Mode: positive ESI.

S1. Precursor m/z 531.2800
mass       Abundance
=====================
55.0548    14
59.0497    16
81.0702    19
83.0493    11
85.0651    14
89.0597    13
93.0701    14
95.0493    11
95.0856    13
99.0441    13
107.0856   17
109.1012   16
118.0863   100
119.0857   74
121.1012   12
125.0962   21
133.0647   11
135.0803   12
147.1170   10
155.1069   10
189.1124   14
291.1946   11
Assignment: Fragments with one fitting formula: 147.1170 C11H15+, 121.1012 C9H13+, 119.0857 C9H11+, 118.0863 C5H12NO2+, 109.1012 C8H13+, 107.0856 C8H11+, 95.0856 C7H11+, 93.0701 C7H9+, 89.0597 C4H9O2+, 81.0702 C6H9+, 59.0497 C3H7O+, 55.0548 C4H7+. It comes off at 223 s.

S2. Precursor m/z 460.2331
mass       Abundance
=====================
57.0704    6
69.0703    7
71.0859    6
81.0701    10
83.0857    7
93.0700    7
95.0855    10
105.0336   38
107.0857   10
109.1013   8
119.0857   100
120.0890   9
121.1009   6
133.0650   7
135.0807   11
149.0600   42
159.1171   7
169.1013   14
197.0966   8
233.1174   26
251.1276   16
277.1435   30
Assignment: Ion C25H34NO7+, likely [M+NH4]+ of C25H30O7; structure open. This scan alone may not settle the call. It comes off at 241 s.
Peaks:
  m/z 57.0704 C4H9+
  m/z 69.0703 C5H9+
  m/z 71.0859 C5H11+
  m/z 81.0701 C6H9+
  m/z 83.0857 C6H11+
  m/z 93.0700 C7H9+
  m/z 95.0855 C7H11+
  m/z 105.0336 C7H5O+
  m/z 107.0857 C8H11+
  m/z 109.1013 C8H13+
  m/z 119.0857 C9H11+
  m/z 121.1009 C9H13+
  m/z 133.0650 C9H9O+
  m/z 135.0807 C9H11O+
  m/z 149.0600 C9H9O2+
  m/z 159.1171 C12H15+
  m/z 169.1013 C13H13+
  m/z 197.0966 C14H13O+
  m/z 233.1174 C14H17O3+
  m/z 251.1276 C14H19O4+
  m/z 277.1435 C16H21O4+

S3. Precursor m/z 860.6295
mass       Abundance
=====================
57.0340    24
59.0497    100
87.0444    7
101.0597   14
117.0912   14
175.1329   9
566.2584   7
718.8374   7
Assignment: Fragments with one fitting formula: 87.0444 C4H7O2+, 59.0497 C3H7O+, 57.0340 C3H5O+. It comes off at 390 s.

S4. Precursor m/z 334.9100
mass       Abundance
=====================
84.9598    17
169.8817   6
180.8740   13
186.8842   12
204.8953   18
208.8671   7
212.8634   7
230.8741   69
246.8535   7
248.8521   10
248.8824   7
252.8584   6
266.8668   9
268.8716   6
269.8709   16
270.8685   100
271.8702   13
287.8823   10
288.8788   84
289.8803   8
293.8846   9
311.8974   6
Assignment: Likely inorganic or metal-containing ion. It comes off at 464 s.

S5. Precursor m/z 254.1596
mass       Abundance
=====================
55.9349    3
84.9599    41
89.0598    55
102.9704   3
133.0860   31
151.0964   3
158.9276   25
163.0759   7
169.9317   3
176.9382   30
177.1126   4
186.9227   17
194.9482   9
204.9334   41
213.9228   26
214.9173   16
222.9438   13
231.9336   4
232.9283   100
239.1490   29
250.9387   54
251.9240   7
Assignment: Ion formula C10H24NO6+; adduct and structure open. This scan alone may not settle the call. Some main peaks are unassigned, so the spectrum may be mixed. It comes off at 480 s.

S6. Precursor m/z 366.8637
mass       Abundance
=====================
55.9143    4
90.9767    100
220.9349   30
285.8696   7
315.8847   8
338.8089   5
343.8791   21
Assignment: Likely inorganic or metal-containing ion. It comes off at 501 s.

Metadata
Sample origin: Homo sapiens
Acquired on: Q Exactive
Study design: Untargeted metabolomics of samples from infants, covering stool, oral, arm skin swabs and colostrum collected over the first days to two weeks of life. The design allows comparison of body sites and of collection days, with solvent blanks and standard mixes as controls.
Run details: time: day 6; extract: ethanol-water (9:1); material: oral cavity swab; method: C18 reverse phase, positive ESI, Q Exactive
